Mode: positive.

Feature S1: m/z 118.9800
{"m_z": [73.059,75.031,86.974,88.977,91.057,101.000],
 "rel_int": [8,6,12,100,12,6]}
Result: Reads as inorganic or metal-containing ion. This scan alone may not settle the call. Elutes at 0.6 min.

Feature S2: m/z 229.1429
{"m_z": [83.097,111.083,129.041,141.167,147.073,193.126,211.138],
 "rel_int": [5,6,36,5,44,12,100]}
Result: Ion formula probably C12H21O4+. This scan alone may not settle the call. Much of the strong signal is not assigned to this ion. Elutes at 0.7 min.

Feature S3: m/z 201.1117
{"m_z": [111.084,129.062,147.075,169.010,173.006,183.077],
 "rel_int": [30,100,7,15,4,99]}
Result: Ion formula probably C10H17O4+. This scan alone may not settle the call. Much of the strong signal is not assigned to this ion. Elutes at 0.7 min.

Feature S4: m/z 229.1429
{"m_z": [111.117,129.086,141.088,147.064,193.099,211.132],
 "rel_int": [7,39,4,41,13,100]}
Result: C12H21O4+; most likely C12H20O4 as [M+H]+. No structure assigned. Elutes at 1.3 min.
Fragment ions: 211.132: C12H19O3+ (H2O lost); 147.064: C6H11O4+ (C6H10 lost); 111.117: C8H15+ (C4H6O4 lost)

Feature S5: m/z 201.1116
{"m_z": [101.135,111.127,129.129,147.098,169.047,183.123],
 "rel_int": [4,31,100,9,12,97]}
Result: Ion formula probably C10H17O4+. This scan alone may not settle the call. Much of the strong signal is not assigned to this ion. Elutes at 1.3 min.

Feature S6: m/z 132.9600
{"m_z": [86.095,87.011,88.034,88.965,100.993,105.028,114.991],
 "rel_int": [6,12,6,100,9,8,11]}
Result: Reads as inorganic or metal-containing ion. This scan alone may not settle the call. Elutes at 1.4 min.

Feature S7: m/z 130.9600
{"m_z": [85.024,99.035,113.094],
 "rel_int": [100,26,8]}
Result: Reads as inorganic or metal-containing ion. This scan alone may not settle the call. Elutes at 1.4 min.

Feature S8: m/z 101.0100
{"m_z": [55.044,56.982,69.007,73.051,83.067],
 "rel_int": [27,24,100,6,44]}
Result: Reads as inorganic or metal-containing ion. This scan alone may not settle the call. Elutes at 1.5 min.

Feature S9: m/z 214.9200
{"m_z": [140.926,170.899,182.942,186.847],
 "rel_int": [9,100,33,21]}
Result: Reads as inorganic or metal-containing ion. This scan alone may not settle the call. Elutes at 1.6 min.

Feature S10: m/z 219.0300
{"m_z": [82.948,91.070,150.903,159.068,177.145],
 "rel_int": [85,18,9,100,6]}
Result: Reads as inorganic or metal-containing ion. This scan alone may not settle the call. Elutes at 1.7 min.

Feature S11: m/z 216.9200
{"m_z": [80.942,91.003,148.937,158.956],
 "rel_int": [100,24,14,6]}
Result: Reads as inorganic or metal-containing ion. Elutes at 1.8 min.

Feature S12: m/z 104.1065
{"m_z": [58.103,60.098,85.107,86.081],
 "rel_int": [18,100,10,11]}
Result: Ion formula probably C5H14NO+. This scan alone may not settle the call. Much of the strong signal is not assigned to this ion. Elutes at 1.9 min.

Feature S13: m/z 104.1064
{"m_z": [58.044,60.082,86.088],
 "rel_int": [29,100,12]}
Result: Likely Choline, C[N+](C)(C)CCO (C5H14NO, [M]+). Class: Organonitrogen compounds. This scan alone may not settle the call. Elutes at 1.9 min.
Fragment ions: 60.082: C3H10N+ protonated trimethylamine
Chance of each structure: Choline, C[N+](C)(C)CCO as [M]+ 0.72; 1-(trimethylazaniumyl)ethanolate, CC([O-])[N+](C)(C)C as [M+H]+ 0.03; none of these 0.25

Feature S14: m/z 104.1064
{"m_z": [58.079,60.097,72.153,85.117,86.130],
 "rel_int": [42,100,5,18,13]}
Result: The ion is C5H14NO+. This scan alone may not settle the call. Much of the strong signal is not assigned to this ion. Elutes at 1.9 min.

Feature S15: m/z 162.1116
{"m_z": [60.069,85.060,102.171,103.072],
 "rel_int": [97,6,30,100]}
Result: Ion formula probably C7H16NO3+. This scan alone may not settle the call. Much of the strong signal is not assigned to this ion. Elutes at 1.9 min.

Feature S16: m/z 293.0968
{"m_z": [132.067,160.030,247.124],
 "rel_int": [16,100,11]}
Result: The ion is C10H17N2O8+. This scan alone may not settle the call. Much of the strong signal is not assigned to this ion. Elutes at 2.0 min.

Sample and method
Source: Homo sapiens
Instrument: LTQ Orbitrap Velos (Thermo Scientific)
Sample: material: maternal plasma
Data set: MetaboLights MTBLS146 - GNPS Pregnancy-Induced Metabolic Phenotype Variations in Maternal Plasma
